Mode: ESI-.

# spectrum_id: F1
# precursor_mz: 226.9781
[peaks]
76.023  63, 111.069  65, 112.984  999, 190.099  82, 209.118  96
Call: Likely inorganic or metal-containing ion. This scan alone may not settle the call. (p = 0.78). tR 6.1 min. Energy setting: 21.5.

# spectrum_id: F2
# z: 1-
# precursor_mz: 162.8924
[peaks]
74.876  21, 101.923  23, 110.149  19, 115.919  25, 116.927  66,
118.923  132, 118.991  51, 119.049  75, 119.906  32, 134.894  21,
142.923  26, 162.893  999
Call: Likely inorganic or metal-containing ion. This scan alone may not settle the call. (p = 0.78). tR 6.1 min. Energy setting: 21.5.

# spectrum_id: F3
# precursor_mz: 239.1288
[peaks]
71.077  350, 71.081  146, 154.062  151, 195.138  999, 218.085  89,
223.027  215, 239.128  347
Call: C13H19O4-; most likely C13H20O4 as [M-H]-. No structure assigned. This scan alone may not settle the call. (p = 0.92). tR 6.1 min. Energy setting: 21.5.
Annotated peaks: 195.138: C12H19O2- (loss of CO2); 239.128: precursor
Possible structures for C13H20O4 [M-H]- (probability): CC(C)CC(=O)C1=C(O)C(CC(C)C)OC1=O 6%; CC(C)(C)C(=O)C1(O)OC(=O)C=C1C(C)(C)C (in silico) 6%; other 88%

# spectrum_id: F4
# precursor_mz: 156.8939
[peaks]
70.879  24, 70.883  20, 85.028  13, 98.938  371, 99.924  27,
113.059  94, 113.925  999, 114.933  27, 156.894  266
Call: Likely inorganic or metal-containing ion. (p = 0.80) The spectrum may be mixed. tR 6.1 min. Energy setting: 21.5.

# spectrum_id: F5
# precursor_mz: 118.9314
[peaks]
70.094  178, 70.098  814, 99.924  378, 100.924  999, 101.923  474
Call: Likely inorganic or metal-containing ion. (p = 0.80) The spectrum may be mixed. tR 6.1 min. Energy setting: 21.5.

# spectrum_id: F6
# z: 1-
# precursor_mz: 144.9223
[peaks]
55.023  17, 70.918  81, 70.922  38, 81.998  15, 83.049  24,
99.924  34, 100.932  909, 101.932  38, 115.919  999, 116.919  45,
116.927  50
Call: Likely inorganic or metal-containing ion. (p = 0.80). tR 6.1 min. Energy setting: 21.5.

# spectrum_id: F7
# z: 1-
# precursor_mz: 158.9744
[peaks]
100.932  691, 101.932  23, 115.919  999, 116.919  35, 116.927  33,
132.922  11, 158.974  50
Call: Likely inorganic or metal-containing ion. (p = 0.80). tR 6.1 min. Energy setting: 21.5.

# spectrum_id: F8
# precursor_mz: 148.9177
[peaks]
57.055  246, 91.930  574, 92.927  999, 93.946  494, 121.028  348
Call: Likely inorganic or metal-containing ion. This scan alone may not settle the call. (p = 0.78). tR 6.1 min. Energy setting: 21.5.

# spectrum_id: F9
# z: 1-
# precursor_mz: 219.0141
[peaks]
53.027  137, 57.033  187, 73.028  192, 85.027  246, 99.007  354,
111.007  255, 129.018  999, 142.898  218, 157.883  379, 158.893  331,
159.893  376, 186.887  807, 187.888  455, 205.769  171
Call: Likely inorganic or metal-containing ion. (p = 0.80). tR 6.1 min. Energy setting: 21.5.

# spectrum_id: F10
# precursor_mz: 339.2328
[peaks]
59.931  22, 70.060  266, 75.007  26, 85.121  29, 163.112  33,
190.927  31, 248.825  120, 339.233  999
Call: The ion is C23H31O2-. This scan alone may not settle the call. tR 6.1 min. Energy setting: 21.5.

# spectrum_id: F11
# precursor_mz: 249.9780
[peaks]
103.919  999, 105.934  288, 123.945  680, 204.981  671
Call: Likely inorganic or metal-containing ion. This scan alone may not settle the call. (p = 0.78). tR 6.1 min. Energy setting: 21.5.

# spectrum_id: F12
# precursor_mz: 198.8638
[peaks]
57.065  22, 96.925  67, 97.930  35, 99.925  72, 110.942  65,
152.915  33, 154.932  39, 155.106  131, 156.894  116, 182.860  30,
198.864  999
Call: Likely inorganic or metal-containing ion. (p = 0.80) The spectrum may be mixed. tR 6.1 min. Energy setting: 21.5.

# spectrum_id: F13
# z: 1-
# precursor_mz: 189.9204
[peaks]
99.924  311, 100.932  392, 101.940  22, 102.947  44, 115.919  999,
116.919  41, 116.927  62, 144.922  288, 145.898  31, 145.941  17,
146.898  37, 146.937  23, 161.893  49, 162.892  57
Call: Likely inorganic or metal-containing ion. (p = 0.80). tR 6.1 min. Energy setting: 21.5.

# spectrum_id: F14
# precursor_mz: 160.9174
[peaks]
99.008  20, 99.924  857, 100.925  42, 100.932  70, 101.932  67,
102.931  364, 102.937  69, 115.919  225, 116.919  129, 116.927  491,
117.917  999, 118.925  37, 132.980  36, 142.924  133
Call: Likely inorganic or metal-containing ion. (p = 0.80) The spectrum may be mixed. tR 6.1 min. Energy setting: 21.5.

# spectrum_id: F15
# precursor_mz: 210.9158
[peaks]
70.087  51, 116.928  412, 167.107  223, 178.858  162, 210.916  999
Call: Likely inorganic or metal-containing ion. This scan alone may not settle the call. (p = 0.78). tR 6.1 min. Energy setting: 21.5.

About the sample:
Organism: Solanum lycopersicum
Instrument: Thermo Q Exactive Plus Orbitrap
Method: C30 reversed phase, negative mode
Strain: Moneymaker
Material: roots
Treatment: hypoxia (48 h waterlogging)
Extract: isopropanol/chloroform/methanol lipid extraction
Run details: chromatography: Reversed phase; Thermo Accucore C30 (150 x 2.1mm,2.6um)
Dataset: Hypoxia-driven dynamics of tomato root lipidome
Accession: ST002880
